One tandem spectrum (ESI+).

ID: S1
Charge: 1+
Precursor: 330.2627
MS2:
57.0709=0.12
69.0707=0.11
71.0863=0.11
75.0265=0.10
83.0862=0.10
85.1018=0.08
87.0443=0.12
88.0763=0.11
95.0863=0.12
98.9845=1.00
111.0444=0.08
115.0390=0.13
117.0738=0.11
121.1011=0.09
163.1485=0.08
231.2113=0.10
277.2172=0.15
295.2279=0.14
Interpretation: Likely formula C18H32O4 ([M+NH4]+, ion C18H36NO4+). RT = 888 s CE 30.
Peaks:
57.0709: C4H9+
69.0707: C5H9+
71.0863: C5H11+
83.0862: C6H11+
85.1018: C6H13+
87.0443: C4H7O2+
95.0863: C7H11+
111.0444: C6H7O2+
115.0390: C5H7O3+
121.1011: C9H13+
163.1485: C12H19+
231.2113: C17H27+
277.2172: C18H29O2+
295.2279: C18H31O3+

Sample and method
Species: Homo sapiens
Mass spectrometer: Agilent 6545 QTOF
Extract: 80% methanol
Strain: MDA-MB-231
Material: breast cancer cells
Genotype: control (empty vector)
Run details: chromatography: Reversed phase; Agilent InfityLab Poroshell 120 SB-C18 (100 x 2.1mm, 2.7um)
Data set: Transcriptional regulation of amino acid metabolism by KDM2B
